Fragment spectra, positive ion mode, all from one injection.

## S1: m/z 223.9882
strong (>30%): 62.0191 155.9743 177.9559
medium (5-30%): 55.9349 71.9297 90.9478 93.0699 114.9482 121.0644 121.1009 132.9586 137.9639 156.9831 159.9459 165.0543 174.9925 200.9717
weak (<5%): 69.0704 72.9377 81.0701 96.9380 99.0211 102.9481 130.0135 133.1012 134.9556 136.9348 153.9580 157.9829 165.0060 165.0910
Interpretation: Reads as inorganic or metal-containing ion. Observed at 201 s.

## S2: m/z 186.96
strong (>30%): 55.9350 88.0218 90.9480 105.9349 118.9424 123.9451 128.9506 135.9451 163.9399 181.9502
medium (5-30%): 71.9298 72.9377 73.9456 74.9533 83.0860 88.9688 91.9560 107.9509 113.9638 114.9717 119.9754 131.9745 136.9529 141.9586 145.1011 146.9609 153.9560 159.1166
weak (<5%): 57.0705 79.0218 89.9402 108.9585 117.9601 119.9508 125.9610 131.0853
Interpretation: Reads as inorganic or metal-containing ion. Observed at 201 s.

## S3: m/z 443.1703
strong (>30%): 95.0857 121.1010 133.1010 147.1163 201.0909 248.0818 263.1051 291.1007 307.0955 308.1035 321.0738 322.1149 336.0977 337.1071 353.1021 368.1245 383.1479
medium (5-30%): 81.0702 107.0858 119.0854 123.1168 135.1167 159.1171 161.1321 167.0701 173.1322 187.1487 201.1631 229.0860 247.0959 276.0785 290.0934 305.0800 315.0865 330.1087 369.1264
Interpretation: Fragments with one fitting formula: 119.0854 C9H11+, 107.0858 C8H11+, 95.0857 C7H11+, 81.0702 C6H9+. Observed at 198 s.

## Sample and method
Organism or sample type: Euphorbiaceae
MS platform: Q-Exactive Plus
Study design: A collection of crude ethyl acetate extracts from New Caledonian Euphorbiaceae plant species, profiled by untargeted LC-MS/MS for natural product discovery and molecular networking. Each run is a different plant sample, so there is no designed comparison between conditions.
Preparation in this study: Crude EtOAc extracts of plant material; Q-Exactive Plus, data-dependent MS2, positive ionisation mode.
Extract: ethyl acetate
Setting: New Caledonia
Material: plant crude extract
Method: Q-Exactive Plus, ddMS2, positive mode
Study: New Caledonian Euphorbiaceae part1
Repository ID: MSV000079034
